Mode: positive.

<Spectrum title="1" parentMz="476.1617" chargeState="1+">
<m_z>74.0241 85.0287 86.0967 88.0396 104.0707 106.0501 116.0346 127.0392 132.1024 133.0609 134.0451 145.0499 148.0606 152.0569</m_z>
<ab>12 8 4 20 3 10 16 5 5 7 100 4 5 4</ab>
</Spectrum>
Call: Small ions: 132.1024 C6H14NO2+, 116.0346 C4H6NO3+, 106.0501 C3H8NO3+, 88.0396 C3H6NO2+, 85.0287 C4H5O2+, 74.0241 C2H4NO2+. No formula scored well. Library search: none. It comes off at 44 s.

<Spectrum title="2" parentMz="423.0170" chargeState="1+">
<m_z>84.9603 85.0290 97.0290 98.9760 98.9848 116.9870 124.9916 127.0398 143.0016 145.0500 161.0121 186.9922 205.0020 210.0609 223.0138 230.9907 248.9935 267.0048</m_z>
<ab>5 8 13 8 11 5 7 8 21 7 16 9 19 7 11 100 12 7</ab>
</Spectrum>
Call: Ion C12H16KO14+, likely [M+K]+ of C12H16O14; structure open. This ion alone may not settle the call. It comes off at 47 s.
Peak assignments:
  230.9907: C6H8KO7+
  145.0500: C6H9O4+
  127.0398: C6H7O3+
  98.9848: C2H4KO2+
  97.0290: C5H5O2+
  85.0290: C4H5O2+

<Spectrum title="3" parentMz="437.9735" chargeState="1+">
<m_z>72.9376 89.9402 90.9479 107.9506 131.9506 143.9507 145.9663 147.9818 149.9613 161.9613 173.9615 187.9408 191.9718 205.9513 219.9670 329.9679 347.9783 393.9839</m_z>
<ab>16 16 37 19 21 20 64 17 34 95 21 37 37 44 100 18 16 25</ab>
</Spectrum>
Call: Likely inorganic or metal-containing ion. It comes off at 49 s.

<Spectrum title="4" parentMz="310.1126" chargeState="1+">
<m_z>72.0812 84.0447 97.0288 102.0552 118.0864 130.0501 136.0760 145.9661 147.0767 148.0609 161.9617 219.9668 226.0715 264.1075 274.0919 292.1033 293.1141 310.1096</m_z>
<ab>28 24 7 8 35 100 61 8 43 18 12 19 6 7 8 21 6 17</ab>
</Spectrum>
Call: Neutral losses: H2O to 292.1033, C6H12O6 to 130.0501. Small ions: 148.0609 C5H10NO4+, 147.0767 C5H11N2O3+, 136.0760 C8H10NO+, 130.0501 C5H8NO3+, 118.0864 C5H12NO2+, 102.0552 C4H8NO2+, 97.0288 C5H5O2+, 84.0447 C4H6NO+, 72.0812 C4H10N+. No formula scored well. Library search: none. It comes off at 50 s.

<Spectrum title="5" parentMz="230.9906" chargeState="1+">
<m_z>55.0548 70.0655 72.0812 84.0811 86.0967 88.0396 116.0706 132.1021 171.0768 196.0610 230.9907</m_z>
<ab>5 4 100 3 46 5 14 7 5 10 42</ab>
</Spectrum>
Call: No formula scored well. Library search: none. It comes off at 51 s.

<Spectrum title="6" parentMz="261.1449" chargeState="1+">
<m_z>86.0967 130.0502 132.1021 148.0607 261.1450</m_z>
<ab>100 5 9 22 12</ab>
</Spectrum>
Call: [M+H]+ of C11H20N2O5; probably Leu-Glu, CC(C)CC(N)C(=O)NC(CCC(=O)O)C(=O)O or a near isomer. Likely class: Carboxylic acids and derivatives. It comes off at 53 s.
Possible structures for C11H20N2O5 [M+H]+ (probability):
  Leu-Glu, CC(C)CC(N)C(=O)NC(CCC(=O)O)C(=O)O 88%
  other 12%
Peak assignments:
  261.1450: C11H21N2O5+ precursor
  148.0607: C5H10NO4+
  132.1021: C6H14NO2+
  130.0502: C5H8NO3+
  86.0967: C5H12N+

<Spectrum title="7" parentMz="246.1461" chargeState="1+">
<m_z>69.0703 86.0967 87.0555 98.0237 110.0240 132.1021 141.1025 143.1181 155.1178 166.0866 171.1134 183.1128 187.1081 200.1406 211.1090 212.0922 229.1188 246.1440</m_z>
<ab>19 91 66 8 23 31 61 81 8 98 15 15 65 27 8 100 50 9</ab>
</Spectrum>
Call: Ion C10H20N3O4+, likely [M+H]+ of C10H19N3O4; structure open. Likely class: Carboxylic acids and derivatives. It comes off at 58 s.
Peak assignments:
  246.1440: C10H20N3O4+ precursor
  229.1188: C10H17N2O4+ (NH3 lost)
  211.1090: C10H15N2O3+ (H2O + NH3 lost)
  200.1406: C9H18N3O2+ (CH2O2 lost)
  187.1081: C8H15N2O3+ (C2H5NO lost)
  183.1128: C9H15N2O2+ (CH5NO2 lost)
  171.1134: C8H15N2O2+ (C2H5NO2 lost)
  166.0866: C9H12NO2+ (CH8N2O2 lost)
  155.1178: C8H15N2O+ (C2H5NO3 lost)
  143.1181: C7H15N2O+
  141.1025: C7H13N2O+
  132.1021: C6H14NO2+
  110.0240: C5H4NO2+
  98.0237: C4H4NO2+
  87.0555: C3H7N2O+
  86.0967: C5H12N+
  69.0703: C5H9+

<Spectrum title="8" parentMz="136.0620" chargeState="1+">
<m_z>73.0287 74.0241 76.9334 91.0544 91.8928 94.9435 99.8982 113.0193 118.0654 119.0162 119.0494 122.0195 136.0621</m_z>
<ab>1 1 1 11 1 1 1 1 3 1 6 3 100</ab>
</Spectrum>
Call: The ion is C5H6N5+. It comes off at 61 s.

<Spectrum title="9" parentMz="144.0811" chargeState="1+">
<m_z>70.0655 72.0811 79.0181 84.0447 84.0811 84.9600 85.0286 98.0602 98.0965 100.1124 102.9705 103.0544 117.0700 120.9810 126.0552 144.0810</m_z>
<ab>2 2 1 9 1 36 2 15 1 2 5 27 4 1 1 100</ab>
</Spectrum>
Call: Ion formula probably C10H10N+. The call may need more than this one scan. It comes off at 61 s.

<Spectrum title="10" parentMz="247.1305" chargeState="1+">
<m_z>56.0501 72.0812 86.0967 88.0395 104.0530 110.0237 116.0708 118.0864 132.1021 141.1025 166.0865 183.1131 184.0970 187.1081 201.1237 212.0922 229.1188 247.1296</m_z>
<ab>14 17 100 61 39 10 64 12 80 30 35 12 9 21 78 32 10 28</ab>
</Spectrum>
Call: [M+H]+ of C10H18N2O5; a weak lead is Asp-Ile, CCC(C)C(NC(=O)C(N)CC(=O)O)C(=O)O or something close to it. Likely class: Carboxylic acids and derivatives. It comes off at 64 s.
Possible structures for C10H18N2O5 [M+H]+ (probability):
  Asp-Ile, CCC(C)C(NC(=O)C(N)CC(=O)O)C(=O)O 63%
  aspartylleucine, CC(C)CC(NC(=O)C(N)CC(=O)O)C(=O)O 11%
  other 26%
Peak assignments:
  247.1296: C10H19N2O5+ precursor
  229.1188: C10H17N2O4+ (H2O lost)
  212.0922: C10H14NO4+ (H2O + NH3 lost)
  201.1237: C9H17N2O3+ (CH2O2 lost)
  187.1081: C8H15N2O3+ (C2H4O2 lost)
  184.0970: C9H14NO3+ (CH5NO2 lost)
  183.1131: C9H15N2O2+ (CH2O2 + H2O lost)
  166.0865: C9H12NO2+ (CH7NO3 lost)
  141.1025: C7H13N2O+
  132.1021: C6H14NO2+
  118.0864: C5H12NO2+
  116.0708: C5H10NO2+
  110.0237: C5H4NO2+
  88.0395: C3H6NO2+
  86.0967: C5H12N+
  72.0812: C4H10N+
  56.0501: C3H6N+

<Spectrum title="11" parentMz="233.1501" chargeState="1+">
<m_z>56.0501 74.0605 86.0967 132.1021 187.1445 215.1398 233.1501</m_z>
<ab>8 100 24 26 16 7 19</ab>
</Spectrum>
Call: Ion C10H21N2O4+, likely [M+H]+ of C10H20N2O4; structure open. Likely class: Carboxylic acids and derivatives. It comes off at 65 s.
Possible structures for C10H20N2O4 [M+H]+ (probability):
  Threonylleucine, CC(C)CC(NC(=O)C(N)C(C)O)C(=O)O 30%
  Thr-Ile, CCC(C)C(NC(=O)C(N)C(C)O)C(=O)O 10%
  other 60%
Peak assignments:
  233.1501: C10H21N2O4+ precursor
  215.1398: C10H19N2O3+ (H2O lost)
  187.1445: C9H19N2O2+ (CH2O2 lost)
  132.1021: C6H14NO2+
  86.0967: C5H12N+
  74.0605: C3H8NO+
  56.0501: C3H6N+

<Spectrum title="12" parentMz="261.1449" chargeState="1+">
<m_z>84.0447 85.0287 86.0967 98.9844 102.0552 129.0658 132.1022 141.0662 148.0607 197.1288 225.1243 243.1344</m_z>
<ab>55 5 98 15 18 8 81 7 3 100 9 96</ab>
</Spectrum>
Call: [M+H]+ of C11H20N2O5; a weak lead is Glu-Leu, CC(C)CC(NC(=O)C(N)CCC(=O)O)C(=O)O or something close to it. Likely class: Carboxylic acids and derivatives. It comes off at 70 s.
Possible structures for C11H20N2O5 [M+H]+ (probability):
  Glu-Leu, CC(C)CC(NC(=O)C(N)CCC(=O)O)C(=O)O 41%
  other 59%
Peak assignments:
  243.1344: C11H19N2O4+ (H2O lost)
  225.1243: C11H17N2O3+ (2 H2O lost)
  197.1288: C10H17N2O2+ (CH2O2 + H2O lost)
  141.0662: C6H9N2O2+
  132.1022: C6H14NO2+
  129.0658: C5H9N2O2+
  102.0552: C4H8NO2+
  86.0967: C5H12N+
  85.0287: C4H5O2+
  84.0447: C4H6NO+

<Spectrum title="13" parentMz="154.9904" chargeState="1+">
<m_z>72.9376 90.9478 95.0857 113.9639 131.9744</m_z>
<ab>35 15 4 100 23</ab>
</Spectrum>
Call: Likely inorganic or metal-containing ion. It comes off at 72 s.

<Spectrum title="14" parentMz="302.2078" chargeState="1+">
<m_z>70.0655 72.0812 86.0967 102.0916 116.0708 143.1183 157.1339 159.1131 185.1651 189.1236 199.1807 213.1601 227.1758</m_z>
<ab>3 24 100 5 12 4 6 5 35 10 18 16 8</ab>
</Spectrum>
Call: [M+H]+ of C14H27N3O4; a weak lead is Ile-Val-Ala, CCC(C)C(N)C(=O)NC(C(=O)NC(C)C(=O)O)C(C)C or something close to it. It comes off at 72 s.
Possible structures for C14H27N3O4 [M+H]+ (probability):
  Ile-Val-Ala, CCC(C)C(N)C(=O)NC(C(=O)NC(C)C(=O)O)C(C)C 24%
  Val-Ile-Ala, CCC(C)C(NC(=O)C(N)C(C)C)C(=O)NC(C)C(=O)O 4%
  Leu-Val-Ala, CC(C)CC(N)C(=O)NC(C(=O)NC(C)C(=O)O)C(C)C 3%
  other 69%
Peak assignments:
  227.1758: C12H23N2O2+ (C2H5NO2 lost)
  213.1601: C11H21N2O2+ (C3H7NO2 lost)
  199.1807: C11H23N2O+
  189.1236: C8H17N2O3+
  185.1651: C10H21N2O+
  159.1131: C7H15N2O2+
  157.1339: C8H17N2O+
  116.0708: C5H10NO2+
  102.0916: C5H12NO+
  86.0967: C5H12N+
  72.0812: C4H10N+

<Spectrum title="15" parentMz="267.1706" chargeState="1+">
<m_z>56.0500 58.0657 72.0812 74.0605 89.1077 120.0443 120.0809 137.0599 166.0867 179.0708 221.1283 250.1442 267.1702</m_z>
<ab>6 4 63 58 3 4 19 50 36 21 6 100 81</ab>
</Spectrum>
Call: Tentatively COc1cc(CCC(=O)NCCCCN)ccc1O (C14H22N2O3, [M+H]+). Likely class: Phenols. It comes off at 74 s.
Possible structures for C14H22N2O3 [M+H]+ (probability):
  COc1cc(CCC(=O)NCCCCN)ccc1O 53%
  COc1ccc(CCC(=O)NCCCCN)cc1O (in silico) 3%
  other 44%
Peak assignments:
  267.1702: C14H23N2O3+ precursor
  250.1442: C14H20NO3+ (NH3 lost)
  221.1283: C12H17N2O2+ (C2H6O lost)
  179.0708: C10H11O3+ (C4H12N2 lost)
  166.0867: C9H12NO2+
  137.0599: C8H9O2+
  120.0809: C8H10N+
  120.0443: C7H6NO+
  74.0605: C3H8NO+
  72.0812: C4H10N+
  56.0500: C3H6N+

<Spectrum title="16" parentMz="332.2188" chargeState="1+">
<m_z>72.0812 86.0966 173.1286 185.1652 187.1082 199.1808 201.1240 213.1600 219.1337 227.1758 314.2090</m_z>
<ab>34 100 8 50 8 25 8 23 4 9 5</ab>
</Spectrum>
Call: Ion C15H30N3O5+, likely [M+H]+ of C15H29N3O5; structure open. Likely class: Polypeptides. It comes off at 74 s.
Possible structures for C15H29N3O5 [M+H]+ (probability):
  Ile-Ile-Ser, CCC(C)C(N)C(=O)NC(C(=O)NC(CO)C(=O)O)C(C)CC 9%
  Ile-Leu-Ser, CCC(C)C(N)C(=O)NC(CC(C)C)C(=O)NC(CO)C(=O)O 8%
  Leu-Ile-Ser, CCC(C)C(NC(=O)C(N)CC(C)C)C(=O)NC(CO)C(=O)O 7%
  Leu-Leu-Ser, CC(C)CC(N)C(=O)NC(CC(C)C)C(=O)NC(CO)C(=O)O 5%
  other 71%
Peak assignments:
  314.2090: C15H28N3O4+ (H2O lost)
  227.1758: C12H23N2O2+
  219.1337: C9H19N2O4+
  213.1600: C11H21N2O2+
  201.1240: C9H17N2O3+
  199.1808: C11H23N2O+
  187.1082: C8H15N2O3+
  185.1652: C10H21N2O+
  173.1286: C8H17N2O2+
  86.0966: C5H12N+
  72.0812: C4H10N+

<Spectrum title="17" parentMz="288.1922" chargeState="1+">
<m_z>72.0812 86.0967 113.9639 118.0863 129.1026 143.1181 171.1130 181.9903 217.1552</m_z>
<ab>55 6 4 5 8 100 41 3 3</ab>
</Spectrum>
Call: [M+H]+ of C13H25N3O4; probably Ala-Val-Val, CC(N)C(=O)NC(C(=O)NC(C(=O)O)C(C)C)C(C)C or a near isomer. Likely class: Polypeptides. It comes off at 75 s.
Possible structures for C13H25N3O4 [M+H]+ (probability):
  Ala-Val-Val, CC(N)C(=O)NC(C(=O)NC(C(=O)O)C(C)C)C(C)C 70%
  other 30%
Peak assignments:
  171.1130: C8H15N2O2+
  143.1181: C7H15N2O+
  129.1026: C6H13N2O+
  118.0863: C5H12NO2+
  86.0967: C5H12N+
  72.0812: C4H10N+

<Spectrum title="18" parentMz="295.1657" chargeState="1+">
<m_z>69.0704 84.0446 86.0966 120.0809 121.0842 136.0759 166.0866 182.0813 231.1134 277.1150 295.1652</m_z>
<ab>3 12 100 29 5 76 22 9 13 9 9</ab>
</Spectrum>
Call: Ion C15H23N2O4+, likely [M+H]+ of C15H22N2O4; structure open. Likely class: Carboxylic acids and derivatives. It comes off at 75 s.
Possible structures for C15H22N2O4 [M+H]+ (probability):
  H-Leu-Tyr-OH, CC(C)CC(N)C(=O)NC(Cc1ccc(O)cc1)C(=O)O 19%
  Ile-Tyr, CCC(C)C(N)C(=O)NC(Cc1ccc(O)cc1)C(=O)O 6%
  other 75%
Peak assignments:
  295.1652: C15H23N2O4+ precursor
  231.1134: C13H15N2O2+ (C2H8O2 lost)
  182.0813: C9H12NO3+
  166.0866: C9H12NO2+
  136.0759: C8H10NO+
  120.0809: C8H10N+
  86.0966: C5H12N+
  84.0446: C4H6NO+

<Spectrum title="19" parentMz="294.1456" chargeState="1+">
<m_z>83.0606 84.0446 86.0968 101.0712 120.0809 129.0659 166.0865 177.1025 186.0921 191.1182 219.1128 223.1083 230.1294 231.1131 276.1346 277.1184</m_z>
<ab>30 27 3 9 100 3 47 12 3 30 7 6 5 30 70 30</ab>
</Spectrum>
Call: [M+H]+ of C14H19N3O4; a weak lead is Gln-Phe, NC(=O)CCC(N)C(=O)NC(Cc1ccccc1)C(=O)O or something close to it. Likely class: Carboxylic acids and derivatives. It comes off at 77 s.
Possible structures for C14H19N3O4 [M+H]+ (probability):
  Gln-Phe, NC(=O)CCC(N)C(=O)NC(Cc1ccccc1)C(=O)O 68%
  other 32%
Peak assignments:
  277.1184: C14H17N2O4+ (NH3 lost)
  276.1346: C14H18N3O3+ (H2O lost)
  231.1131: C13H15N2O2+ (CH5NO2 lost)
  230.1294: C13H16N3O+ (CH2O2 + H2O lost)
  223.1083: C11H15N2O3+ (C3H5NO lost)
  219.1128: C12H15N2O2+ (C2H5NO2 lost)
  191.1182: C11H15N2O+
  177.1025: C10H13N2O+
  166.0865: C9H12NO2+
  120.0809: C8H10N+
  101.0712: C4H9N2O+
  84.0446: C4H6NO+
  83.0606: C4H7N2+

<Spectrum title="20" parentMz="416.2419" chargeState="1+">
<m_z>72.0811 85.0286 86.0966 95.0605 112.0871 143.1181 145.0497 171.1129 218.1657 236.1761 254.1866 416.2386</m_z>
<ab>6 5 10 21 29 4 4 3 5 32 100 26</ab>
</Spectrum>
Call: Ion C19H34N3O7+, likely [M+H]+ of C19H33N3O7; structure open. It comes off at 77 s.
Peak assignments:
  416.2386: C19H34N3O7+ precursor
  254.1866: C13H24N3O2+
  236.1761: C13H22N3O+
  218.1657: C13H20N3+
  112.0871: C5H10N3+
  95.0605: C5H7N2+
  86.0966: C5H12N+
  85.0286: C4H5O2+
  72.0811: C4H10N+

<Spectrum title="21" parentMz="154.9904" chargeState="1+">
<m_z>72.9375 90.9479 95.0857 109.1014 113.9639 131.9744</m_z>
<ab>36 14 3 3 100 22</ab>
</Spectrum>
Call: Likely inorganic or metal-containing ion. It comes off at 78 s.

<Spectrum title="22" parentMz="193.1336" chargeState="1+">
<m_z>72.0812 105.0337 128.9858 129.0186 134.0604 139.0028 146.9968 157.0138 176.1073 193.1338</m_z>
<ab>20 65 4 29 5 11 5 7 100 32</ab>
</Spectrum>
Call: [M+H]+ of C11H16N2O, probably Aminobutyl benzamide, NCCCCNC(=O)c1ccccc1. Likely class: Benzene and substituted derivatives. It comes off at 78 s.
Possible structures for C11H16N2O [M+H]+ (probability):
  Aminobutyl benzamide, NCCCCNC(=O)c1ccccc1 75%
  other 25%
Peak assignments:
  193.1338: C11H17N2O+ precursor
  176.1073: C11H14NO+ (NH3 lost)
  134.0604: C8H8NO+ (*CNC(=O)c1ccccc1)
  105.0337: C7H5O+ benzoyl
  72.0812: C4H10N+ (*CCCCN)

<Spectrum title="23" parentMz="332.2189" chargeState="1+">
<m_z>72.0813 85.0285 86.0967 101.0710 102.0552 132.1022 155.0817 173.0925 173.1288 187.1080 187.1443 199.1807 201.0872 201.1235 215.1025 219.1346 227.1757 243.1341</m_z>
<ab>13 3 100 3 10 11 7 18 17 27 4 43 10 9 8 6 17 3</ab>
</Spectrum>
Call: Ion C15H30N3O5+, likely [M+H]+ of C15H29N3O5; structure open. Likely class: Polypeptides. It comes off at 80 s.
Possible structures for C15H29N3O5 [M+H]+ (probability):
  Ile-Ile-Ser, CCC(C)C(N)C(=O)NC(C(=O)NC(CO)C(=O)O)C(C)CC 9%
  Ile-Leu-Ser, CCC(C)C(N)C(=O)NC(CC(C)C)C(=O)NC(CO)C(=O)O 8%
  Leu-Ile-Ser, CCC(C)C(NC(=O)C(N)CC(C)C)C(=O)NC(CO)C(=O)O 7%
  Leu-Leu-Ser, CC(C)CC(N)C(=O)NC(CC(C)C)C(=O)NC(CO)C(=O)O 5%
  other 71%
Peak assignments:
  227.1757: C12H23N2O2+
  219.1346: C9H19N2O4+
  215.1025: C9H15N2O4+
  201.1235: C9H17N2O3+
  201.0872: C8H13N2O4+
  199.1807: C11H23N2O+
  187.1080: C8H15N2O3+
  173.1288: C8H17N2O2+
  173.0925: C7H13N2O3+
  155.0817: C7H11N2O2+
  132.1022: C6H14NO2+
  102.0552: C4H8NO2+
  86.0967: C5H12N+
  72.0813: C4H10N+

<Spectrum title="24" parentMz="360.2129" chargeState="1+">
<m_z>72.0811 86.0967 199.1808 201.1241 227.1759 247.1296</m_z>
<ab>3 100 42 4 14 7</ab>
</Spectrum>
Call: Ion C16H30N3O6+, likely [M+H]+ of C16H29N3O6; structure open. It comes off at 81 s.
Possible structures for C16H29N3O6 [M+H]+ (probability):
  Ile-Ile-Asp, CCC(C)C(N)C(=O)NC(C(=O)NC(CC(=O)O)C(=O)O)C(C)CC 11%
  Ile-Leu-Asp, CCC(C)C(N)C(=O)NC(CC(C)C)C(=O)NC(CC(=O)O)C(=O)O 9%
  Leu-Ile-Asp, CCC(C)C(NC(=O)C(N)CC(C)C)C(=O)NC(CC(=O)O)C(=O)O 8%
  Leu-Leu-Asp, CC(C)CC(N)C(=O)NC(CC(C)C)C(=O)NC(CC(=O)O)C(=O)O 6%
  other 66%
Peak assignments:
  247.1296: C10H19N2O5+
  227.1759: C12H23N2O2+
  201.1241: C9H17N2O3+
  199.1808: C11H23N2O+
  86.0967: C5H12N+

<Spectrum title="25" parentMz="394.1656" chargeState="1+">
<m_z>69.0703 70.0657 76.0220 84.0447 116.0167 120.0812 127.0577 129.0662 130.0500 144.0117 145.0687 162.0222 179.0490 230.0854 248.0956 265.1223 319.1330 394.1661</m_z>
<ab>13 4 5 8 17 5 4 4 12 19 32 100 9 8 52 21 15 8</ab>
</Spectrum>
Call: [M+H]+ of C15H27N3O7S; a weak lead is NC(CCC(=O)NC(CSCCCCCO)C(=O)NCC(=O)O)C(=O)O or something close to it. Likely class: Carboxylic acids and derivatives. It comes off at 81 s.
Possible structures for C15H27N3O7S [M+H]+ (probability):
  NC(CCC(=O)NC(CSCCCCCO)C(=O)NCC(=O)O)C(=O)O 16%
  CC(C)(CCO)SCC(NC(=O)CCC(N)C(=O)O)C(=O)NCC(=O)O 8%
  CCCC(O)CSCC(NC(=O)CCC(N)C(=O)O)C(=O)NCC(=O)O 4%
  other 72%
Peak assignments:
  394.1661: C15H28N3O7S+ precursor
  319.1330: C13H23N2O5S+ (C2H5NO2 lost)
  265.1223: C10H21N2O4S+
  248.0956: C10H18NO4S+
  230.0854: C10H16NO3S+
  162.0222: C5H8NO3S+
  145.0687: C7H13OS+
  144.0117: C5H6NO2S+
  130.0500: C5H8NO3+
  129.0662: C5H9N2O2+
  120.0812: C8H10N+
  116.0167: C4H6NOS+
  84.0447: C4H6NO+
  76.0220: C2H6NS+
  70.0657: C4H8N+
  69.0703: C5H9+

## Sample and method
MS platform: Q Exactive
This injection: extract: methanol-water 1:1; material: Tomato; method: reverse phase C18, positive ESI, Q Exactive
Title: Burger ingredients common human diet
Keywords: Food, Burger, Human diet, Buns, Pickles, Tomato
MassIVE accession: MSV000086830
